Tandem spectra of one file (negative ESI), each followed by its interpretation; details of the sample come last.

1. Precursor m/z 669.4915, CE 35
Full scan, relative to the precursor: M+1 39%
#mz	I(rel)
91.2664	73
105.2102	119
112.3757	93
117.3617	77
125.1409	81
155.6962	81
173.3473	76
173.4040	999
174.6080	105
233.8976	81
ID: Ion formula probably C38H69O9-. A better scan would help confirm this. Much of the strong signal is not assigned to this ion. Retention time: 4.1 min.

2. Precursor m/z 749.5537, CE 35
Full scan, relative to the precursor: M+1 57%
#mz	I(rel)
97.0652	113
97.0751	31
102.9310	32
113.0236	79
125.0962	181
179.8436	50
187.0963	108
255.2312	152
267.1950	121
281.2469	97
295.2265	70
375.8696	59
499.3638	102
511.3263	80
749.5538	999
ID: Ion formula probably C44H77O9-. Retention time: 4.1 min.
Peak assignments: 97.0652 = C6H9O-; 113.0236 = C5H5O3-; 125.0962 = C8H13O-; 187.0963 = C9H15O4-; 255.2312 = C16H31O2-; 267.1950 = C16H27O3-; 281.2469 = C18H33O2-; 295.2265 = C18H31O3-; 499.3638 = C28H51O7-; 511.3263 = C28H47O8-; 749.5538 = precursor

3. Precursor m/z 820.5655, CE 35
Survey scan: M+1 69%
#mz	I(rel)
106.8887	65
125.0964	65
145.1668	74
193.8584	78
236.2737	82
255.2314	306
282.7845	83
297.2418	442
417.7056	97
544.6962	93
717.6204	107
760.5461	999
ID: Tentatively the lipid PC 34:1;O (C42H82NO9P, [M+HCOO]-). Retention time: 4.2 min.
Peak assignments: 125.0964 = C8H13O-; 255.2314 = C16H31O2-; 297.2418 = C18H33O3-; 760.5461 = C41H79NO9P- loss of C2H4O2

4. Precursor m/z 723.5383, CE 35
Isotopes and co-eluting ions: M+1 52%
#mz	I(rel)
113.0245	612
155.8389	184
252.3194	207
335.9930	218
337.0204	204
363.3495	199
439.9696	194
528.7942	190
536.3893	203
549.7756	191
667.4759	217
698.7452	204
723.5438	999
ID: Ion formula probably C42H75O9-. A better scan would help confirm this. Retention time: 4.2 min.

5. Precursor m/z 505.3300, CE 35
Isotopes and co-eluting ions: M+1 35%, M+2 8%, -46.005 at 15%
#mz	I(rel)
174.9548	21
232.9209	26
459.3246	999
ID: Ion formula probably C33H45O4-. A better scan would help confirm this. Retention time: 4.2 min.
Peak assignments: 459.3246 = C32H43O2- loss of CH2O2

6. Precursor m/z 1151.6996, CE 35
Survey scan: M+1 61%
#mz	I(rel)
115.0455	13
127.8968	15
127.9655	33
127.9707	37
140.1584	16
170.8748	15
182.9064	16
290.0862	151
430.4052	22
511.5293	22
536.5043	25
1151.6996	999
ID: Ion formula probably C57H103N2O21-. Retention time: 4.2 min.
Peak assignments: 290.0862 = C11H16NO8-; 430.4052 = C29H52NO-; 1151.6996 = precursor
Possible structures for C57H104N2O21 [M-H]- (probability): GM3 d18:1/16:0, CCCCCCCCCCCCCC=CC(O)C(COC1OC(CO)C(OC2OC(CO)C(O)C(OC3(C(=O)O)CC(O)C(NC(C)=O)C(C(O)C(O)CO)O3)C2O)C(O)C1O)NC(=O)CCCCCCCCCCCCCCC, p=0.43; something else, p=0.57

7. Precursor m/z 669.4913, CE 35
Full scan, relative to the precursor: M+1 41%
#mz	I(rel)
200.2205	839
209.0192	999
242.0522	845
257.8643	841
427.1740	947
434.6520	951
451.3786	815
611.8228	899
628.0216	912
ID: Ion formula probably C38H69O9-. A better scan would help confirm this. Much of the strong signal is not assigned to this ion. Retention time: 4.3 min.

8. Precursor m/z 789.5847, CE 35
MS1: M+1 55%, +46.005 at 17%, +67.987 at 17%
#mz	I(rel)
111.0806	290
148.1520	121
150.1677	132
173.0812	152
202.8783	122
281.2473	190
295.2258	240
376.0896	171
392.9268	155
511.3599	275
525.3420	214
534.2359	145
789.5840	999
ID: C47H81O9-; most likely C47H82O9 as [M-H]-. No structure assigned. Retention time: 4.3 min.
Peak assignments: 111.0806 = C7H11O-; 173.0812 = C8H13O4-; 281.2473 = C18H33O2-; 295.2258 = C18H31O3-; 511.3599 = C29H51O7-; 525.3420 = C29H49O8-; 789.5840 = precursor

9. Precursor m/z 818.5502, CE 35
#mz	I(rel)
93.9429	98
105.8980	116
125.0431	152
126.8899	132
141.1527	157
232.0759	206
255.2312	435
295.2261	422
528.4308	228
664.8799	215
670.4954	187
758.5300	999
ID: C43H81NO11P-; most likely C41H78NO9P as [M+CH3COO]-. No structure assigned. Likely class: Glycerophospholipids. Retention time: 4.3 min.
Peak assignments: 232.0759 = C16H10NO-; 255.2312 = C16H31O2-; 295.2261 = C18H31O3-; 758.5300 = C41H77NO9P- loss of C2H4O2

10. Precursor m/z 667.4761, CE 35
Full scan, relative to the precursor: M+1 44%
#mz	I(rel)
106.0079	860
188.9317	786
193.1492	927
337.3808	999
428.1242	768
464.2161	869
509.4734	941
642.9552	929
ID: Ion formula probably C38H67O9-. This ion alone may not settle the call. Much of the strong signal is not assigned to this ion. Retention time: 4.4 min.

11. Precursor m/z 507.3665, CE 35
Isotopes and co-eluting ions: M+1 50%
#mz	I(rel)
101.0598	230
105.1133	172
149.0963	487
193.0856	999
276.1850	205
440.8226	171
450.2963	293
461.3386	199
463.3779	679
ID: C30H51O6-; most likely C30H52O6 as [M-H]-. No structure assigned. A better scan would help confirm this. Retention time: 4.4 min.
Peak assignments: 101.0598 = C5H9O2-; 149.0963 = C10H13O-; 193.0856 = C11H13O3-; 463.3779 = C29H51O4- loss of CO2

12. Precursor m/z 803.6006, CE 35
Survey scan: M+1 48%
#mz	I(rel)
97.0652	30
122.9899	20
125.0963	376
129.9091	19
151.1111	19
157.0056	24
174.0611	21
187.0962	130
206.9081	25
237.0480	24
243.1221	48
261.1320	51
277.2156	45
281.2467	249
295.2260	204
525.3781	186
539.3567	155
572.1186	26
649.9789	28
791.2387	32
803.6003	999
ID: Ion formula probably C48H83O9-. Retention time: 4.4 min.
Peak assignments: 97.0652 = C6H9O-; 125.0963 = C8H13O-; 151.1111 = C10H15O-; 187.0962 = C9H15O4-; 243.1221 = C12H19O5-; 261.1320 = C12H21O6-; 277.2156 = C18H29O2-; 281.2467 = C18H33O2-; 295.2260 = C18H31O3-; 525.3781 = C30H53O7-; 539.3567 = C30H51O8-; 803.6003 = precursor

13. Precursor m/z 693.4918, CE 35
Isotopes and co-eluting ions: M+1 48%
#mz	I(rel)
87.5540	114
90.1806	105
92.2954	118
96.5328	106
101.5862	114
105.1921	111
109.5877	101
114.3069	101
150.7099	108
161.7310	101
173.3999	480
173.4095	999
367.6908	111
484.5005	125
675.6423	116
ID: Ion formula probably C38H68F3O7-. This ion alone may not settle the call. Much of the strong signal is not assigned to this ion. Retention time: 4.4 min.

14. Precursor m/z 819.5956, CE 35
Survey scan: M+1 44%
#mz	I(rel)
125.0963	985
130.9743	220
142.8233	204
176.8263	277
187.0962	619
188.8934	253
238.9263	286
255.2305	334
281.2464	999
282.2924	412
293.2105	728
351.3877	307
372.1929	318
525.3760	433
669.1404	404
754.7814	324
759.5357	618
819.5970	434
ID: Ion formula probably C48H83O10-. Retention time: 4.5 min.
Peak assignments: 125.0963 = C8H13O-; 187.0962 = C9H15O4-; 255.2305 = C16H31O2-; 281.2464 = C18H33O2-; 293.2105 = C18H29O3-; 525.3760 = C30H53O7-; 759.5357 = C45H75O9- loss of C3H8O; 819.5970 = precursor

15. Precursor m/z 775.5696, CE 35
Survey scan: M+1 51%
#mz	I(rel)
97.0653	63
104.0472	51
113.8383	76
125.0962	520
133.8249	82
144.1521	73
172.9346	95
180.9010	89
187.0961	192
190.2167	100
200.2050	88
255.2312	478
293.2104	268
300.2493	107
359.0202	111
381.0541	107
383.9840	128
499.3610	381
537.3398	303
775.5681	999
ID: C46H79O9-; most likely C46H80O9 as [M-H]-. No structure assigned. Retention time: 4.5 min.
Peak assignments: 97.0653 = C6H9O-; 125.0962 = C8H13O-; 187.0961 = C9H15O4-; 255.2312 = C16H31O2-; 293.2104 = C18H29O3-; 499.3610 = C28H51O7-; 537.3398 = C30H49O8-; 775.5681 = precursor

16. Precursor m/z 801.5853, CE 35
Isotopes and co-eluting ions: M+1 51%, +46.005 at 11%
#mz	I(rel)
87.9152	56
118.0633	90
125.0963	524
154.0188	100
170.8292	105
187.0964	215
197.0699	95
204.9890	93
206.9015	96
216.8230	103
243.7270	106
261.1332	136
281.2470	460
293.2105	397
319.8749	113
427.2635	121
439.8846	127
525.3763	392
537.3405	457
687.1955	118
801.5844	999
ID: Ion formula probably C48H81O9-. Retention time: 4.6 min.
Peak assignments: 125.0963 = C8H13O-; 187.0964 = C9H15O4-; 261.1332 = C12H21O6-; 281.2470 = C18H33O2-; 293.2105 = C18H29O3-; 427.2635 = C30H35O2-; 525.3763 = C30H53O7-; 537.3405 = C30H49O8-; 801.5844 = precursor

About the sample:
Organism or sample type: Homo sapiens
Acquired on: Obitrap ID-X Tribrid
Clinical group: deceased body donor
Method: HILIC, negative ESI, metabolomics
Time: 2-10 days (fresh, pre-placement)
Material: tibial bone
Decomposition stage: Fresh
Study: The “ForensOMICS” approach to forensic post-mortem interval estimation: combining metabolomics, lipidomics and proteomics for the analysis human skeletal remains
